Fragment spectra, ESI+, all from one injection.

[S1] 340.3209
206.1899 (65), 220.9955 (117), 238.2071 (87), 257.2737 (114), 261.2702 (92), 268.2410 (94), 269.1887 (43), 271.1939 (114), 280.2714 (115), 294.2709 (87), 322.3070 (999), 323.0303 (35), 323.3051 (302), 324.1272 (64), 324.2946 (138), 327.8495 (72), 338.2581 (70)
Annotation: The ion is C21H42NO2+. A better scan would help confirm this. RT 8.1 min.

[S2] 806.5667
183.0764 (65), 228.1756 (65), 236.0252 (115), 288.1617 (72), 332.1493 (106, C18H22NO5+), 334.1634 (170), 335.1561 (66), 339.2989 (65), 343.2049 (89, C25H27O+), 345.2154 (76, C16H35NaO4P+), 348.1390 (68), 389.1961 (86), 412.3335 (68), 421.3360 (66), 463.3661 (71), 465.2378 (93, C23H39NaO6P+), 519.3386 (131), 564.3659 (97, C28H55NO8P+), 601.5215 (145), 602.5231 (82), 603.5294 (122, C37H72NaO4+), 605.5370 (67), 621.4955 (127), 623.5019 (763), 624.5072 (304), 692.5026 (65, C40H71NO6P+), 745.5338 (86), 746.5320 (77), 747.4944 (999, C41H73NaO8P+), 748.4833 (73), 752.5338 (87), 777.5360 (77, C43H79NaO8P+), 789.5093 (75), 804.5150 (91), 804.5627 (100), 806.5754 (407, C44H82NNaO8P+ (precursor))
Annotation: Ion formula probably C44H82NNaO8P+. A better scan would help confirm this. (p = 0.72). RT 10.4 min.

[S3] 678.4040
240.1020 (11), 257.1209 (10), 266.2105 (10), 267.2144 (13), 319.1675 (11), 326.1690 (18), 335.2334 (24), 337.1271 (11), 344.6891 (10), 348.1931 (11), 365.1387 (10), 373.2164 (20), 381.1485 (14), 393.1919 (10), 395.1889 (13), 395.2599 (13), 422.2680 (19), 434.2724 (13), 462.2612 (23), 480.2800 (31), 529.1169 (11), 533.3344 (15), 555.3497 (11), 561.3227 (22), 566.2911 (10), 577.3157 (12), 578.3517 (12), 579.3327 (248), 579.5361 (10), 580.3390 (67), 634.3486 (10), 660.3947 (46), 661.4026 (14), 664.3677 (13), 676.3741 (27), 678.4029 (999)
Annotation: Ion formula probably C32H57N5NaO9+. RT 6.1 min.

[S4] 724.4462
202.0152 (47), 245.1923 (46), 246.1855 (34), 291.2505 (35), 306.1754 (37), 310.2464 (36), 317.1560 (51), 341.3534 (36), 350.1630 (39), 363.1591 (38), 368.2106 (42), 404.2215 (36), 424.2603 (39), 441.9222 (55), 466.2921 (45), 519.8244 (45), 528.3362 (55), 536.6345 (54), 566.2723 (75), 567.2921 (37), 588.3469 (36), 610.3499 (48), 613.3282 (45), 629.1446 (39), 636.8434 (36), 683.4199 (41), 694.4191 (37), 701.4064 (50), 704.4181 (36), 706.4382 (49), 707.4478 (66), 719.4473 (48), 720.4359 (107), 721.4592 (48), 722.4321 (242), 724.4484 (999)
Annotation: Ion formula probably C34H63N5NaO10+. This ion alone may not settle the call. RT 6.6 min.

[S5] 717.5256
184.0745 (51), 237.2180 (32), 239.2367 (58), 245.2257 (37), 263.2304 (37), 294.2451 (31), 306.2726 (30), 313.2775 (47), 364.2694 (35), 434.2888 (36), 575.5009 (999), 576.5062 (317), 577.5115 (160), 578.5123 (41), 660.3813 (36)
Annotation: The ion is C39H75NO8P+. Likely class: Glycerophospholipids. What was isolated is the M+1 isotope of that ion. (p = 0.95). RT 7.9 min.

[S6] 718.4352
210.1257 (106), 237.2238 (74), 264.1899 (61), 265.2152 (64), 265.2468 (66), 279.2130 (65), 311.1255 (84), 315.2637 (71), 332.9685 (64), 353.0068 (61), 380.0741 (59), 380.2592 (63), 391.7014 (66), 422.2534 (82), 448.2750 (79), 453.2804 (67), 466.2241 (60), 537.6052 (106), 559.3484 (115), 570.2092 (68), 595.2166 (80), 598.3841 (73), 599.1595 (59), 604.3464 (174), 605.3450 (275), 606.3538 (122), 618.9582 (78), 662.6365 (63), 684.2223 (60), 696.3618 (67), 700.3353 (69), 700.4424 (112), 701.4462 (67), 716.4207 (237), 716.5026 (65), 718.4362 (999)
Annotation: The ion is C35H61N5NaO9+. This ion alone may not settle the call. RT 6.5 min.

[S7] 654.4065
187.1078 (89, C8H15N2O3+), 222.1873 (173), 228.1338 (55, C10H18N3O3+), 231.1685 (139), 246.1458 (55), 250.1794 (837, C15H24NO2+), 251.1867 (145, C13H23N4O+), 256.1303 (358, C13H20O5+•), 268.1898 (366, C15H26NO3+), 269.1918 (83), 274.1388 (111, C11H20N3O5+), 291.2067 (80, C17H27N2O2+), 309.2173 (308, C17H29N2O3+), 310.2203 (58), 319.2007 (321, C18H27N2O3+), 320.2077 (85), 337.2118 (500, C18H29N2O4+), 338.2153 (130), 354.2392 (72, C18H32N3O4+), 378.2375 (155, C20H32N3O4+), 387.2243 (68, C17H31N4O6+), 388.2224 (402, C21H30N3O4+), 389.2267 (155), 396.2510 (65), 406.2324 (999, C21H32N3O5+), 407.2372 (147), 424.2446 (501, C21H34N3O6+), 425.2444 (131), 441.2771 (124), 442.2678 (135), 459.2949 (56), 477.3094 (125, C30H41N2O3+), 495.3140 (232), 505.3045 (162, C31H41N2O4+), 523.3072 (123), 654.4056 (62, C32H56N5O9+ (precursor))
Annotation: Ion formula probably C32H56N5O9+. A better scan would help confirm this. (p = 0.72). RT 6.4 min.
Possible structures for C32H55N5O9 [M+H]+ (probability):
  Stephensiolide E, CCCCCCC=CCCCC(=O)NC1C(=O)NC(CO)C(=O)NC(CO)C(=O)NC(C(C)C)C(=O)NC(C(C)C)C(=O)OC1C (0.24)
  not listed (0.76)

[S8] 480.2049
181.1027 (32), 197.1336 (74), 211.1162 (84), 221.1385 (31), 225.1293 (37), 261.2204 (62, C18H29O+), 277.1982 (69, C18H29S+), 278.2017 (30), 295.2091 (999, C18H31OS+), 296.2121 (165), 297.2053 (52), 313.2214 (327), 314.2234 (59)
Annotation: Ion formula probably C25H38NO2S3+. (p = 0.58). RT 9.0 min.

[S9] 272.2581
254.1430 (123), 254.2480 (999, C16H32NO+), 255.2326 (695, C16H31O2+), 256.2318 (200), 256.2593 (81), 257.2458 (42), 270.3086 (123)
Annotation: Ion C16H34NO2+, likely [M+H]+ of C16H33NO2; structure open. (p = 0.73). RT 6.7 min.

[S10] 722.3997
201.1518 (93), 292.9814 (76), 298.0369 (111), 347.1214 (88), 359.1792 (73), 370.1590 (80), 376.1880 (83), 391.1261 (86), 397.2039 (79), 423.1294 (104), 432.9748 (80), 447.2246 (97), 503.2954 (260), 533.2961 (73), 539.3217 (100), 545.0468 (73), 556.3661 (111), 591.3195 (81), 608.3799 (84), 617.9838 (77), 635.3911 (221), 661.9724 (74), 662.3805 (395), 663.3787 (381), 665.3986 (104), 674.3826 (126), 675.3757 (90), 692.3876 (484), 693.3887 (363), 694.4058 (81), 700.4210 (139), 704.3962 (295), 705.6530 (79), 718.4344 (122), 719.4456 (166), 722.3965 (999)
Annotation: Mass differences fit CO to 694.4058, CH2O to 692.3876, C2H4O2 to 662.3805. RT 6.5 min.

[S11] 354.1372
166.9866 (49), 199.9652 (999, C7H6NS3+), 200.9662 (94), 201.9619 (83), 270.2790 (474), 271.2840 (106), 352.3545 (74)
Annotation: Ion formula probably C18H28NS3+. (p = 0.55). RT 9.4 min.

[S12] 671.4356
187.1048 (138), 210.1202 (165, C5H16N5O4+), 217.1535 (368), 236.2008 (138, C15H26NO+), 256.1282 (931, C11H18N3O4+), 257.1378 (122, C13H21O5+), 264.1944 (979), 265.1987 (139), 274.1405 (325), 280.2249 (136, C15H28N4O+•), 282.2053 (289, C16H28NO3+), 323.2337 (196, C18H31N2O3+), 333.2163 (314, C19H29N2O3+), 346.6766 (324), 347.1808 (122), 351.2287 (661), 352.2302 (130), 381.2763 (161), 391.2213 (198, C21H31N2O5+), 392.2546 (240, C21H34N3O4+), 402.2390 (556, C24H34O5+•), 403.2372 (182), 420.2478 (999, C22H34N3O5+), 421.2497 (305), 438.2550 (664, C17H36N5O8+), 439.2663 (210), 455.2902 (237), 456.2775 (155), 509.3330 (166, C26H45N4O6+), 519.3176 (269, C29H45NO7+•), 537.3262 (212), 577.3090 (138), 618.3815 (119), 633.3294 (116), 654.4008 (159), 662.3463 (252)
Annotation: Ion formula probably C32H59N6O9+. This ion alone may not settle the call. (p = 0.55). RT 6.5 min.

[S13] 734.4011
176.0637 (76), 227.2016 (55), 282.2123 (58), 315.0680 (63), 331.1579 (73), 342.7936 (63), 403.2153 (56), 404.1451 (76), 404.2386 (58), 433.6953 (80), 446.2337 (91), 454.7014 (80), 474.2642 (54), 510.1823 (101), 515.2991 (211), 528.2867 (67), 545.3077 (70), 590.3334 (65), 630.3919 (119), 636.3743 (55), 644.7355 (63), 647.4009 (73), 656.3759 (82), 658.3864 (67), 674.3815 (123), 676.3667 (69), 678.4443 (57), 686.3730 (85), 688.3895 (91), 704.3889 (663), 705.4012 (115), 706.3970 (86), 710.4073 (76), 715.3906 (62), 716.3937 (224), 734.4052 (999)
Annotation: Mass differences fit CH2O to 704.3889, C2H4O2 to 674.3815. RT 6.6 min.

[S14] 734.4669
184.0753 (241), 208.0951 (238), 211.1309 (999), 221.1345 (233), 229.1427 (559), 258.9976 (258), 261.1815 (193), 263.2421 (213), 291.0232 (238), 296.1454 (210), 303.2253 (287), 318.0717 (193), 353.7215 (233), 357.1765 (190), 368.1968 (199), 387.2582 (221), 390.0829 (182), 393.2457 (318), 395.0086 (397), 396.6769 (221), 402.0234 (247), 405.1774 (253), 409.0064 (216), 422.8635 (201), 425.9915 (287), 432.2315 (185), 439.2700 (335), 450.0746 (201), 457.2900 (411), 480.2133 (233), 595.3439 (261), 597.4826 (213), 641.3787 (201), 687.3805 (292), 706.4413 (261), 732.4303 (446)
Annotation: Ion formula probably C37H68NO13+. This ion alone may not settle the call. RT 7.3 min.

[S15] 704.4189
177.0971 (17, C5H13N4O3+), 226.9498 (15), 251.2235 (15, C14H27N4+), 253.1331 (15, C16H17N2O+), 278.2063 (15, C12H28N3O4+), 330.1355 (21, C19H16N5O+), 335.1058 (17), 348.2629 (14), 370.2173 (13), 419.1961 (13), 434.2742 (16), 439.2864 (15), 478.1169 (13), 492.2802 (22), 518.3268 (13), 522.7491 (13), 545.3273 (15), 556.3023 (14), 562.3383 (14), 562.4838 (19), 573.3319 (34), 574.2184 (13), 591.2476 (14), 591.3391 (227), 592.3280 (52), 593.3415 (16), 630.3611 (17), 643.3495 (16), 670.8471 (13), 678.3718 (20), 686.4090 (45, C34H57N5NaO8+), 687.4093 (19), 689.9979 (14), 701.4038 (13), 702.3823 (19), 704.4204 (999, C34H59N5NaO9+ (precursor))
Annotation: Ion formula probably C34H59N5NaO9+. (p = 0.55). RT 6.3 min.

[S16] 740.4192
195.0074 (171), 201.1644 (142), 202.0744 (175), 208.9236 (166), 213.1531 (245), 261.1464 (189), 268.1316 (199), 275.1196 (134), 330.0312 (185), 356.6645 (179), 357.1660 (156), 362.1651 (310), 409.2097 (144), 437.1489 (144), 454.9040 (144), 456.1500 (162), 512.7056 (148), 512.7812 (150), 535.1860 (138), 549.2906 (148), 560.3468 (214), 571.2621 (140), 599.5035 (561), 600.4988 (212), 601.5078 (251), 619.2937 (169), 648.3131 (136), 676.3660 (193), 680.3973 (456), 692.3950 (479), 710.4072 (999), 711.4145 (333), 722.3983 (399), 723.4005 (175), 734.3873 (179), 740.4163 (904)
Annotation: Mass differences fit CH2O to 710.4072, C2H4O2 to 680.3973. RT 6.6 min.

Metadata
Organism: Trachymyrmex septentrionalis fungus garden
MS platform: maXis
Material: fungus garden
Method: C18 reversed phase, ESI, maXis Q-TOF
Extract: dichloromethane/methanol
Study: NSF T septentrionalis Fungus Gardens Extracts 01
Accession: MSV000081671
